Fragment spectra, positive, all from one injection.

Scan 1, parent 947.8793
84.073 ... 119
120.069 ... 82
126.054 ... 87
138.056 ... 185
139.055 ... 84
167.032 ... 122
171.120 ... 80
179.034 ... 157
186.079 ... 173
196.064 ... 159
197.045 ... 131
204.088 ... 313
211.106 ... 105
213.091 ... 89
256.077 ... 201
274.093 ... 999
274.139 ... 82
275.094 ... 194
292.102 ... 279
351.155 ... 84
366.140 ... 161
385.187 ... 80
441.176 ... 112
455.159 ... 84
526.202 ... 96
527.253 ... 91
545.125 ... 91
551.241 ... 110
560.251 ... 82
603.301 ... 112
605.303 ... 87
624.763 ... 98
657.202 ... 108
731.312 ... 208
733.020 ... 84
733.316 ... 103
By mass alone: 138.056 C7H8NO2+. No confident formula. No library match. RT = 1.2 min

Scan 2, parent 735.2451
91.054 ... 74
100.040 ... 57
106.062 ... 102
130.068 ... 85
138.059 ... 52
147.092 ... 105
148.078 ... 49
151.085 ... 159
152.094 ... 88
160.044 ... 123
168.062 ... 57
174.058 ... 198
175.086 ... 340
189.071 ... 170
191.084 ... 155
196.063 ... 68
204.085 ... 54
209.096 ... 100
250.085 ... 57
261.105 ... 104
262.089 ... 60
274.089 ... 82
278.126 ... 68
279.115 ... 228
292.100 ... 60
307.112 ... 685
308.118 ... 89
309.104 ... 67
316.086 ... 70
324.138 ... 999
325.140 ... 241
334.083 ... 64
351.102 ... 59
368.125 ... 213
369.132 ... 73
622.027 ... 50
Ion formula probably C32H43N6O10S2+. (p = 0.89). RT = 1.3 min.
Peak formulas, by exact mass: 91.054 = C7H7+ | 100.040 = C4H6NO2+ | 130.068 = C6H12NS+ | 138.059 = C4H12NO2S+ | 147.092 = C9H11N2+ | 152.094 = C6H10N5+ | 174.058 = C7H12NO2S+ | 175.086 = C10H11N2O+ | 191.084 = C7H15N2O2S+ | 204.085 = C12H14NS+
Structure candidates for C16H21N3O5S [2M+H]+, most likely first: CC1(C)SC(C(NC(=O)C(N)c2ccccc2)C(=O)O)NC1C(=O)O: 30% | something else: 70%

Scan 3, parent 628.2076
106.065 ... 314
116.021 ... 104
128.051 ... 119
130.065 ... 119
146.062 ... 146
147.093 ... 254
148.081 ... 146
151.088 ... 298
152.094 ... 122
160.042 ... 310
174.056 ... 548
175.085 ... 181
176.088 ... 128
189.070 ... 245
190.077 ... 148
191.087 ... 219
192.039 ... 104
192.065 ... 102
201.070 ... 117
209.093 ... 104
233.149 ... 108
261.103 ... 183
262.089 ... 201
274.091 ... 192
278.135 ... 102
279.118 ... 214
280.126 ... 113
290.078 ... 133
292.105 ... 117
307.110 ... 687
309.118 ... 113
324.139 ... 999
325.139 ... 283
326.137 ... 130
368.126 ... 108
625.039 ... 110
By mass alone: 130.065 C9H8N+, 106.065 C7H8N+. No confident formula. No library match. RT = 1.4 min

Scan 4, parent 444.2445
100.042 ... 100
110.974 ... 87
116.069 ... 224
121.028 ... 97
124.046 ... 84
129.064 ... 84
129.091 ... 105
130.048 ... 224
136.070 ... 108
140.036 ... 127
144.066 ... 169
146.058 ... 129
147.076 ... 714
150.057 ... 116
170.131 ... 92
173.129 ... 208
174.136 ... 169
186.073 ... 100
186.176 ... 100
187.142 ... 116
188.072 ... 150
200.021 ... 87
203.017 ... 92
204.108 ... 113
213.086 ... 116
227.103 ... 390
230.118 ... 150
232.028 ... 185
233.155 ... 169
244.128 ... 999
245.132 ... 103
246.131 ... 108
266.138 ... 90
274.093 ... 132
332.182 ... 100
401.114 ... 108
Likely formula C19H33N5O7 ([M+H]+, ion C19H34N5O7+). This scan alone may not settle the call. (p = 0.85). RT = 1.4 min.
Peak formulas, by exact mass: 121.028 = C7H5O2+ | 129.091 = C7H13O2+ | 144.066 = C6H10NO3+ | 147.076 = C5H11N2O3+ | 173.129 = C8H17N2O2+ | 174.136 = C6H16N5O+ | 186.073 = C3H12N3O6+ | 204.108 = C6H14N5O3+ | 227.103 = C10H15N2O4+ | 230.118 = C14H16NO2+ | 233.155 = C15H21O2+ | 244.128 = C10H18N3O4+ | 274.093 = C11H16NO7+ | 332.182 = C14H26N3O6+

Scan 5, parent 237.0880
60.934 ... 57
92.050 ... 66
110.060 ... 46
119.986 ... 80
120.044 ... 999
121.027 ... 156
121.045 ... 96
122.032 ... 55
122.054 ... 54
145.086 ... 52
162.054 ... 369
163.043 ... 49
Likely 2-[(4-acetamidobenzoyl)amino]acetic acid, CC(=O)Nc1ccc(C(=O)NCC(=O)O)cc1 (C11H12N2O4, [M+H]+). Likely class: Benzene and substituted derivatives. (p = 0.74). RT = 1.5 min.
Peak formulas, by exact mass: 92.050 = C6H6N+ | 110.060 = C6H8NO+ | 120.044 = C7H6NO+ | 121.027 = C7H5O2+ | 162.054 = C9H8NO2+ (loss of C2H5NO2)
Structure candidates for C11H12N2O4 [M+H]+, most likely first: 2-[(4-acetamidobenzoyl)amino]acetic acid, CC(=O)Nc1ccc(C(=O)NCC(=O)O)cc1: 74% | something else: 26%

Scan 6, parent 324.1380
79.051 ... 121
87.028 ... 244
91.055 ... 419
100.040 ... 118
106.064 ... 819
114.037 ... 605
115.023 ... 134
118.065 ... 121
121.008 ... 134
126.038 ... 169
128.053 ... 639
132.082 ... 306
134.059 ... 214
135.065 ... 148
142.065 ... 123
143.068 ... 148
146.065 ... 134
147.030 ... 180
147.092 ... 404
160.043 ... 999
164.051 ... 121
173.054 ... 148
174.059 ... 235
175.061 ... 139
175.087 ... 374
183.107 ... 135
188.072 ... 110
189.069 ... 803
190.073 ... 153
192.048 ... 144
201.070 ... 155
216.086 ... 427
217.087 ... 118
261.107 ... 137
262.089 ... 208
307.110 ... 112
Likely CC1(C)SC(CNC(=O)C(N)c2ccccc2)NC1C(=O)O (C15H21N3O3S, [M+H]+). (p = 0.76). RT = 1.5 min.
Peak formulas, by exact mass: 91.055 = C7H7+ benzyl/tropylium | 100.040 = C4H6NO2+ | 106.064 = C7H8N+ | 114.037 = C5H8NS+ | 118.065 = C8H8N+ | 126.038 = C6H8NS+ | 128.053 = C6H10NS+ | 134.059 = C8H8NO+ | 142.065 = C10H8N+ | 147.092 = C9H11N2+ | 160.043 = C6H10NO2S+ | 174.059 = C7H12NO2S+ | 175.087 = C10H11N2O+ | 188.072 = C11H10NO2+ | 189.069 = C7H13N2O2S+ | 192.048 = C10H10NOS+ | 201.070 = C8H13N2O2S+ | 216.086 = C13H14NS+ | 261.107 = C14H17N2OS+ (loss of CH5NO2) | 262.089 = C14H16NO2S+ (loss of CH6N2O) | 307.110 = C15H19N2O3S+ (loss of NH3)
Structure candidates for C15H21N3O3S [M+H]+, most likely first: CC1(C)SC(CNC(=O)C(N)c2ccccc2)NC1C(=O)O: 76% | something else: 24%

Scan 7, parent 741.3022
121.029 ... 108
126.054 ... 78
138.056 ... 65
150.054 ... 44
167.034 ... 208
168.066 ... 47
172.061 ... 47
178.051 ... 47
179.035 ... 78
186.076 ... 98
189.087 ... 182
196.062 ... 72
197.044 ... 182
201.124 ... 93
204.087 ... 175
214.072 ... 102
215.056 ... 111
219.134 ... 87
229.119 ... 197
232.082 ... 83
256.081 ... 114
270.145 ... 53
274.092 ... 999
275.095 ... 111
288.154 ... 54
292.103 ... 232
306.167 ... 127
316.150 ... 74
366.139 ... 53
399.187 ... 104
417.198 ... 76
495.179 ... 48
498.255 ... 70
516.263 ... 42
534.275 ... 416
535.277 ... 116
By mass alone: 138.056 C7H8NO2+. Candidate ion formulas, none certain: C29H49N4O18+, score 0.12. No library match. RT = 1.6 min

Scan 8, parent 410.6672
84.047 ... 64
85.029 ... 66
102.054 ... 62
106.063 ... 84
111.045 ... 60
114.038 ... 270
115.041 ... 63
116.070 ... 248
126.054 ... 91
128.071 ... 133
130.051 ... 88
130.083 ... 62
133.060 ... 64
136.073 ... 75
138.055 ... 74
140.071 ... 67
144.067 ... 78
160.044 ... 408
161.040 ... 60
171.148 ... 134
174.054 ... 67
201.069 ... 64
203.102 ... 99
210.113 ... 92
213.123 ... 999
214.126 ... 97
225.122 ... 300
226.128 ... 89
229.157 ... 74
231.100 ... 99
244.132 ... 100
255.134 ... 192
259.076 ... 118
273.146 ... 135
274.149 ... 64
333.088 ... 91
By mass alone: 140.071 C7H10NO2+, 116.070 C5H10NO2+, 111.045 C6H7O2+, 102.054 C4H8NO2+, 85.029 C4H5O2+. No confident formula. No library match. RT = 1.6 min

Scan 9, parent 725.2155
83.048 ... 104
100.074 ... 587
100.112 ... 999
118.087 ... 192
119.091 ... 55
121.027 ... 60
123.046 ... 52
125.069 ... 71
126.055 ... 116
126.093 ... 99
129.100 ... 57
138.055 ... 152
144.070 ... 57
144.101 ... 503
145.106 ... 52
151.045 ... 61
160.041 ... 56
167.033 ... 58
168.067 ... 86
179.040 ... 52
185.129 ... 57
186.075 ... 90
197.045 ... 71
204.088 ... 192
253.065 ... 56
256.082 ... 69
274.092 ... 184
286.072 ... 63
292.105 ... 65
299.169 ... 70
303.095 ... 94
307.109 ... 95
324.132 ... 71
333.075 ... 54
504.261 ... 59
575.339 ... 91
By mass alone: 118.087 C5H12NO2+, 100.112 C6H14N+. No confident formula. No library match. RT = 1.6 min

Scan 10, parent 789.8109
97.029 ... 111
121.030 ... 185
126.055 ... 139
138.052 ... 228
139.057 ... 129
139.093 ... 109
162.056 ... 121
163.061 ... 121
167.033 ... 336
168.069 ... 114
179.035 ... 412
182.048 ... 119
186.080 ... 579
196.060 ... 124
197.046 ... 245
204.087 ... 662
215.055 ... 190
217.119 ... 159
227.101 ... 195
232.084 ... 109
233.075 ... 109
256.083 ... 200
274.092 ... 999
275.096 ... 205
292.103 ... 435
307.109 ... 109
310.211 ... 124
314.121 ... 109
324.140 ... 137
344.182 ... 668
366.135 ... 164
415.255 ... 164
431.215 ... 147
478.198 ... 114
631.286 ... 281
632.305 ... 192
By mass alone: 97.029 C5H5O2+. No confident formula. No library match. RT = 1.7 min

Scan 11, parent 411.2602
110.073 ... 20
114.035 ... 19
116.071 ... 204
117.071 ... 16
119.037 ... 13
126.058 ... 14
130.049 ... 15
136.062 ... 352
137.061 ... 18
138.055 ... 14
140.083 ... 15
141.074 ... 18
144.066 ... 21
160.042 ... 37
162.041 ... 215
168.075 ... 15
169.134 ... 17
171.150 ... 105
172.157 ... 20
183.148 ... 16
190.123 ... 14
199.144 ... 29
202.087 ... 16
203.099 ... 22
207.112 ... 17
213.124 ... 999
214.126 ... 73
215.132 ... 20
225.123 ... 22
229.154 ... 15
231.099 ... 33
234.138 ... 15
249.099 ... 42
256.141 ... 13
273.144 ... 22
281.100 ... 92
Tentatively CC(C)C(N)C(=O)NC(C(=O)N1CCCC1C(=O)N1CCCC1C(=O)O)C(C)C or a related isomer (C20H34N4O5, [M+H]+). Likely class: Polypeptides. (p = 0.62). RT = 1.7 min.
Peak formulas, by exact mass: 116.071 = C5H10NO2+ | 162.041 = C5H8NO5+ | 171.150 = C9H19N2O+ | 213.124 = C10H17N2O3+
Structure candidates for C20H34N4O5 [M+H]+, most likely first: CC(C)C(N)C(=O)NC(C(=O)N1CCCC1C(=O)N1CCCC1C(=O)O)C(C)C: 62% | something else: 38%

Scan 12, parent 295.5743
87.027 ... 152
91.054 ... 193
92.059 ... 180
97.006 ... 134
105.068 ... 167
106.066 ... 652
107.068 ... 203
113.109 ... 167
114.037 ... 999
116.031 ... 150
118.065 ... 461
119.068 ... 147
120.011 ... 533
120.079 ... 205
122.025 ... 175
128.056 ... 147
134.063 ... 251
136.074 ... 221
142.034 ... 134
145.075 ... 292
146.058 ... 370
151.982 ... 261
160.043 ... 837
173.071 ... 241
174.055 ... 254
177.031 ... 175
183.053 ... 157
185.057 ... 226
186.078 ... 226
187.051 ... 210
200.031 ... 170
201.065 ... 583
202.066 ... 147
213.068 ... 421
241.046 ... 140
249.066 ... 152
No confident formula. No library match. RT = 1.7 min

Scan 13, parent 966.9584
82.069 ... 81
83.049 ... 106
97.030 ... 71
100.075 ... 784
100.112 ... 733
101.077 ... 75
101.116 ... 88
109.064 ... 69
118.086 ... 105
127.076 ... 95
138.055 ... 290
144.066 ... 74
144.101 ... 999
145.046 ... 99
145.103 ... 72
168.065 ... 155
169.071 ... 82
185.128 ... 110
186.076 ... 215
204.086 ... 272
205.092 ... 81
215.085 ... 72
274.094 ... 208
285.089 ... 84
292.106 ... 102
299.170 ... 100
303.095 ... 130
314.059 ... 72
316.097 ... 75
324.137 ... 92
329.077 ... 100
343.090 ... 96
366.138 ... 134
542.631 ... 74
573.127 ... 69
By mass alone: 144.066 C6H10NO3+, 118.086 C5H12NO2+, 100.112 C6H14N+. No confident formula. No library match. RT = 1.8 min

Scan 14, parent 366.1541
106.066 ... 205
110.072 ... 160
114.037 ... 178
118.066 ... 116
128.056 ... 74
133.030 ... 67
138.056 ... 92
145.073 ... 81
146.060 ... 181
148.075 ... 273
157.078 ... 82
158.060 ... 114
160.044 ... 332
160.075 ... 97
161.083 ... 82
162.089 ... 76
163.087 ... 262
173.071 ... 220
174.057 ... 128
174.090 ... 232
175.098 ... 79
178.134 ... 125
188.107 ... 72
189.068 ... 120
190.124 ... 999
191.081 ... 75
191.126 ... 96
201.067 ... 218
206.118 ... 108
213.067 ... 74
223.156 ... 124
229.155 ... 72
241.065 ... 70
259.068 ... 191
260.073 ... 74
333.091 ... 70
Ion formula probably C18H24NO7+. (p = 0.71). RT = 1.8 min.
Peak formulas, by exact mass: 106.066 = C7H8N+ | 118.066 = C8H8N+ | 138.056 = C7H8NO2+ | 146.060 = C9H8NO+ | 148.075 = C9H10NO+ | 158.060 = C10H8NO+ | 160.075 = C10H10NO+ | 175.098 = C8H15O4+ | 178.134 = C12H18O+• | 188.107 = C12H14NO+ | 190.124 = C12H16NO+ | 206.118 = C12H16NO2+ | 223.156 = C13H21NO2+• | 259.068 = C10H13NO7+•
Structure candidates for C18H23NO7 [M+H]+, most likely first: CC(C)CC1=CC2C(OC(=O)C3OC(O)(CO)C(O)C3O)=CN=C2C=C1: 10% | something else: 90%

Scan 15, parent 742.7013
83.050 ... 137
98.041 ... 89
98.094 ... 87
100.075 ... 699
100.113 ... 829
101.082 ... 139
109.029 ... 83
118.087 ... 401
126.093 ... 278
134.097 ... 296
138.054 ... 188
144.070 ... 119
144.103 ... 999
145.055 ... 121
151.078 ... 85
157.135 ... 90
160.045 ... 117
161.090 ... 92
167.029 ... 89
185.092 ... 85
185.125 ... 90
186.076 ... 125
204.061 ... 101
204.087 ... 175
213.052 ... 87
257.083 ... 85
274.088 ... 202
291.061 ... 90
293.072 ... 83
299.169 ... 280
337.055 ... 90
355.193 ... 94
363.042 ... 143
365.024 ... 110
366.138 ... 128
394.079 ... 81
By mass alone: 157.135 C8H17N2O+, 134.097 C9H12N+, 118.087 C5H12NO2+, 109.029 C6H5O2+, 100.113 C6H14N+, 83.050 C5H7O+. Candidate ion formulas, none certain: C49H92NO3+, score 0.21. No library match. RT = 1.8 min

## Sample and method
Organism: Mus musculus
Instrument: impact
Material: feces
Genotype: ApoE knockout
Dataset: ApoE-Knockout Mice Hypoxia Antibiotics
